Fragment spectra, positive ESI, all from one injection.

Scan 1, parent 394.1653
57.0345 25 C3H5O+
73.0294 17 C3H5O2+
85.0291 12 C4H5O2+
91.0550 26 C7H7+
91.8869 20
103.0397 82 C4H7O3+
103.0549 16 C8H7+
107.0500 13 C7H7O+
131.0498 20 C9H7O+
168.0817 17 C12H10N+
246.1285 19 C18H16N+
258.1283 16 C19H16N+
270.1293 17 C20H16N+
288.1393 39 C20H18NO+
292.1340 69 C19H18NO2+
304.1339 86 C20H18NO2+ (loss of C3H6O3)
316.1338 88 C21H18NO2+ (loss of C2H6O3)
330.1483 34 C19H22O5+•
334.1447 100 C21H20NO3+ (loss of C2H4O2)
348.1595 14
358.1458 15 C23H20NO3+ (loss of 2 H2O)
394.1662 58 C23H24NO5+ precursor
ID: C23H24NO5+; most likely C23H23NO5 as [M+H]+. No structure assigned. Elutes at 451 s.

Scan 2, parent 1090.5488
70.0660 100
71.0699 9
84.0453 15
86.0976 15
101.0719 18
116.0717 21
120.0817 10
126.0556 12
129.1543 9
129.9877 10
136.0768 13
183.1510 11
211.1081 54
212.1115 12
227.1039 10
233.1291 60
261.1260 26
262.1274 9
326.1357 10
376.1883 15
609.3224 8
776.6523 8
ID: Fragments with one fitting formula: 136.0768 C8H10NO+, 126.0556 C6H8NO2+, 120.0817 C8H10N+, 101.0719 C4H9N2O+. No formula scored well. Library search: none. Elutes at 441 s.

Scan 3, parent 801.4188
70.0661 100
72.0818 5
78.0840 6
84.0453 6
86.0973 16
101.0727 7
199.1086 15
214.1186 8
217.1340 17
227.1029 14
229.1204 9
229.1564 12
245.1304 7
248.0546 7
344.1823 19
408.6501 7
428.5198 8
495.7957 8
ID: Fragments with one fitting formula: 86.0973 C5H12N+, 84.0453 C4H6NO+. Commonly read as 86.0973 (leucine or isoleucine immonium), though other structures fit. No formula scored well. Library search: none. Elutes at 410 s.

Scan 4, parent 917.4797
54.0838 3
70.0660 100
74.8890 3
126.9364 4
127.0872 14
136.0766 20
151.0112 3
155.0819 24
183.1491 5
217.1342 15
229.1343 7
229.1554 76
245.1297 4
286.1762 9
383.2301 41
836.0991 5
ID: Fragments with one fitting formula: 155.0819 C7H11N2O2+, 136.0766 C8H10NO+, 127.0872 C6H11N2O+. Commonly read as 136.0766 (tyrosine immonium), though other structures fit. No formula scored well. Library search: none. Elutes at 468 s.

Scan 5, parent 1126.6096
70.0661 100 C4H8N+
86.0972 8 C5H12N+
98.0975 7 C6H12N+
120.0814 12 C8H10N+
154.9669 6
155.0819 48 C7H11N2O2+
162.0919 33 C10H12NO+
183.1501 41 C10H19N2O+
217.1341 22 C13H17N2O+
230.1136 28 C9H16N3O4+
240.1724 5 C12H22N3O2+
245.1291 10 C14H17N2O2+
252.1347 9 C12H18N3O3+
261.1607 56 C15H21N2O2+
289.1554 33 C16H21N2O3+
337.2242 32
365.2190 16
581.7164 7
608.2408 6
622.7946 5
866.0339 7
1019.5181 6
ID: Tentative composition C56H80N13O12+. Elutes at 389 s.

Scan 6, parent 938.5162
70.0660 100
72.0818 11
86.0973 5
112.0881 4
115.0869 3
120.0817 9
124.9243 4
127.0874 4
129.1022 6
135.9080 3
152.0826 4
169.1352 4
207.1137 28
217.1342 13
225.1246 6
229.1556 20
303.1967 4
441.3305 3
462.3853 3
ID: Fragments with one fitting formula: 120.0817 C8H10N+, 86.0973 C5H12N+. No formula scored well. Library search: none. Elutes at 391 s.

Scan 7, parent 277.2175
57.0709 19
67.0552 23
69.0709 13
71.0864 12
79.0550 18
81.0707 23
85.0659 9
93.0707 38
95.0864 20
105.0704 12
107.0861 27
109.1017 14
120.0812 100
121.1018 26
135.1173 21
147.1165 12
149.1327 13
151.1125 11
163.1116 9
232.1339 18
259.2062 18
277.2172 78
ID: Neutral losses: H2O to 259.2062. Fragments with one fitting formula: 151.1125 C10H15O+, 149.1327 C11H17+, 135.1173 C10H15+, 121.1018 C9H13+, 109.1017 C8H13+, 107.0861 C8H11+, 105.0704 C8H9+, 95.0864 C7H11+, 93.0707 C7H9+, 81.0707 C6H9+, 79.0550 C6H7+, 71.0864 C5H11+. No formula scored well. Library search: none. Elutes at 492 s.

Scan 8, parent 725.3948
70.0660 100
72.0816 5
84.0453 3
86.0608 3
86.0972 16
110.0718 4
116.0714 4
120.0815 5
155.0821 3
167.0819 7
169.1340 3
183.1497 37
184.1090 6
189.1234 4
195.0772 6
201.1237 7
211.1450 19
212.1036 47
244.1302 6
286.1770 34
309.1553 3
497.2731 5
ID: Fragments with one fitting formula: 167.0819 C8H11N2O2+, 86.0972 C5H12N+, 72.0816 C4H10N+. Commonly read as 86.0972 (leucine or isoleucine immonium), though other structures fit. No formula scored well. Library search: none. Elutes at 291 s.

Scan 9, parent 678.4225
56.0505 2
70.0660 52 C4H8N+
72.0818 2
86.0973 4 C5H12N+
98.0971 9 C6H12N+
112.1127 30 C7H14N+
116.0715 3
120.0813 4 C8H10N+
130.0504 6 C5H8NO3+
147.0769 28 C5H11N2O3+
169.1340 23 C9H17N2O+
183.1497 2
183.1863 2
197.1293 6 C10H17N2O2+
211.1811 48 C12H23N2O+
217.1346 3
227.1034 6 C10H15N2O4+
239.1761 48 C13H23N2O2+
244.1299 100 C10H18N3O4+
336.2288 10 C18H30N3O3+
435.2966 3
440.2520 3
ID: Tentative composition C33H56N7O8+. Elutes at 349 s.

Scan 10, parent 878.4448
70.0660 94 C4H8N+
84.0454 8 C4H6NO+
86.0972 16 C5H12N+
87.0561 25 C3H7N2O+
98.0245 8 C4H4NO2+
101.0718 6 C4H9N2O+
115.0509 10 C4H7N2O2+
116.0712 15 C5H10NO2+
120.0814 40 C8H10N+
132.0773 44 C4H10N3O2+
136.0762 15 C8H10NO+
183.1505 8 C10H19N2O+
209.0567 17 C9H9N2O4+
215.1400 11 C10H19N2O3+
226.0829 57 C9H12N3O4+
233.1290 66 C13H17N2O2+
243.1095 100 C9H15N4O4+
261.1241 46 C14H17N2O3+
279.1348 6 C14H19N2O4+
355.1401 6 C17H23O8+
376.1891 20
390.1782 48
ID: C43H60N9O11+; most likely C43H59N9O11 as [M+H]+. No structure assigned. Elutes at 344 s.

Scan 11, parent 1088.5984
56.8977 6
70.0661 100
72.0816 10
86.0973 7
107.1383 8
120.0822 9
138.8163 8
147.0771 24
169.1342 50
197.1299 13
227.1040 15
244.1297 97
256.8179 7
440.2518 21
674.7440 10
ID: Fragments with one fitting formula: 169.1342 C9H17N2O+, 147.0771 C5H11N2O3+, 86.0973 C5H12N+, 72.0816 C4H10N+. No formula scored well. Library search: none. Elutes at 384 s.

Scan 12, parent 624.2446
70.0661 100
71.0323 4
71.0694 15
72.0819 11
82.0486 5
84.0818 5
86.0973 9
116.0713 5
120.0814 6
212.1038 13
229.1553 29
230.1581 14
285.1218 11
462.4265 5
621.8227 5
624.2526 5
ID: Fragments with one fitting formula: 120.0814 C8H10N+, 116.0713 C5H10NO2+, 86.0973 C5H12N+. No formula scored well. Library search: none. Elutes at 398 s.

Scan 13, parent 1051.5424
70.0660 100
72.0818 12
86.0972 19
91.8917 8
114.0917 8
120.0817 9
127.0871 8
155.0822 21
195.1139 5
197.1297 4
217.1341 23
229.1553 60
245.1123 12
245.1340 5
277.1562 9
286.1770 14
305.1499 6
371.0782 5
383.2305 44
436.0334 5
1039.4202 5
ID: Fragments with one fitting formula: 155.0822 C7H11N2O2+, 127.0871 C6H11N2O+, 120.0817 C8H10N+, 114.0917 C6H12NO+, 86.0972 C5H12N+. Commonly read as 86.0972 (leucine or isoleucine immonium), though other structures fit. No formula scored well. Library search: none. Elutes at 424 s.

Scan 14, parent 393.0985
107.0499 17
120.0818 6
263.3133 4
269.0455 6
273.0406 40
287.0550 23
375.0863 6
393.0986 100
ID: Fragments with one fitting formula: 120.0818 C8H10N+, 107.0499 C7H7O+. Commonly read as 120.0818 (phenylalanine immonium), though other structures fit. No formula scored well. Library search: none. Elutes at 466 s.

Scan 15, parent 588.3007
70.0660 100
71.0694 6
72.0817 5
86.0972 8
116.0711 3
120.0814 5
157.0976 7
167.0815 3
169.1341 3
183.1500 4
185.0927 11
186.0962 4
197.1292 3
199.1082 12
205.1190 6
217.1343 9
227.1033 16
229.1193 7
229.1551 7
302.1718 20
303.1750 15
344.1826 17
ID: Fragments with one fitting formula: 157.0976 C7H13N2O2+, 86.0972 C5H12N+. No formula scored well. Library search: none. Elutes at 300 s.

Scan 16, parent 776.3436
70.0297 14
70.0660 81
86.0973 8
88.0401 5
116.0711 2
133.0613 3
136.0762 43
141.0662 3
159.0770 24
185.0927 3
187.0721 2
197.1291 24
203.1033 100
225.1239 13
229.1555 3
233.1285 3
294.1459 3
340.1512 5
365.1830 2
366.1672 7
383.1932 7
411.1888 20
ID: Fragments with one fitting formula: 159.0770 C6H11N2O3+, 136.0762 C8H10NO+, 86.0973 C5H12N+. Commonly read as 136.0762 (tyrosine immonium), though other structures fit. No formula scored well. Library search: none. Elutes at 309 s.

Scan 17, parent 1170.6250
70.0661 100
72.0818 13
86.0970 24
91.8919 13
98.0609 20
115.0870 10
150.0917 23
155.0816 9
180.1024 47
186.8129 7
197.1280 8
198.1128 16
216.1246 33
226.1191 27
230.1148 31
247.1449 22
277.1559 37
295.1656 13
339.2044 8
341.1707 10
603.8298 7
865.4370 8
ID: Fragments with one fitting formula: 150.0917 C9H12NO+, 115.0870 C5H11N2O+, 98.0609 C5H8NO+, 86.0970 C5H12N+. Commonly read as 86.0970 (leucine or isoleucine immonium), though other structures fit. No formula scored well. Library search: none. Elutes at 322 s.

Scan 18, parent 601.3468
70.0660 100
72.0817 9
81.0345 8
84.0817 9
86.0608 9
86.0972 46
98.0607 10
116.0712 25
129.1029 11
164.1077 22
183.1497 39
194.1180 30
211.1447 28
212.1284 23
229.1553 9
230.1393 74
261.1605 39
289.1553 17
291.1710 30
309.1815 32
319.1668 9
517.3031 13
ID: Fragments with one fitting formula: 164.1077 C10H14NO+, 129.1029 C6H13N2O+, 116.0712 C5H10NO2+, 98.0607 C5H8NO+, 86.0972 C5H12N+, 86.0608 C4H8NO+. Commonly read as 86.0972 (leucine or isoleucine immonium), though other structures fit. No formula scored well. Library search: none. Elutes at 286 s.

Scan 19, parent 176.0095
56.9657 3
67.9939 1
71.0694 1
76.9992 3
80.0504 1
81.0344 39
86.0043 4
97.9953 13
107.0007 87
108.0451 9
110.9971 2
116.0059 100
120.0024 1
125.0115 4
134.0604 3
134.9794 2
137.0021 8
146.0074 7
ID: No formula scored well. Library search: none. Elutes at 472 s.

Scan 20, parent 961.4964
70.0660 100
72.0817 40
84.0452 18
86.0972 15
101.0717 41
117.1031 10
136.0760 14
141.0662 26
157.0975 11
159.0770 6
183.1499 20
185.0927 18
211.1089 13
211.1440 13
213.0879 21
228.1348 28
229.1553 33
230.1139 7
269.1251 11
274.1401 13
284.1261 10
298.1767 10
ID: Fragments with one fitting formula: 159.0770 C6H11N2O3+, 157.0975 C7H13N2O2+, 141.0662 C6H9N2O2+, 136.0760 C8H10NO+, 117.1031 C5H13N2O+, 101.0717 C4H9N2O+, 86.0972 C5H12N+, 84.0452 C4H6NO+. Commonly read as 84.0452 (glutamate or glutamine fragment), though other structures fit. No formula scored well. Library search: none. Elutes at 281 s.

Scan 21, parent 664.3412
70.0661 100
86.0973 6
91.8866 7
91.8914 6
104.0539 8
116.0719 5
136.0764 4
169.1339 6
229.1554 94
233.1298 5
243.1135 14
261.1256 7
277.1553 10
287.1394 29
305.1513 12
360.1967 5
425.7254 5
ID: Fragments with one fitting formula: 169.1339 C9H17N2O+, 86.0973 C5H12N+. No formula scored well. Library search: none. Elutes at 461 s.

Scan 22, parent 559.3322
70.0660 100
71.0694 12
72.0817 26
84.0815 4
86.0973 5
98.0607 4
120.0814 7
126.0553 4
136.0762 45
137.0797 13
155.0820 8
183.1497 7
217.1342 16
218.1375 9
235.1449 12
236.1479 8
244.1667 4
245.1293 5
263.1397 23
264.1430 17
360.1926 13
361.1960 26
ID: Fragments with one fitting formula: 155.0820 C7H11N2O2+, 136.0762 C8H10NO+, 120.0814 C8H10N+. Commonly read as 136.0762 (tyrosine immonium), though other structures fit. No formula scored well. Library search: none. Elutes at 316 s.

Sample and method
Instrument: Q Exactive
Treatment: chemical mixture added
Time: 18 h
Method: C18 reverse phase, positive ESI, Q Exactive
Extract: methanol-water 1:1
Run type: medium control
Title: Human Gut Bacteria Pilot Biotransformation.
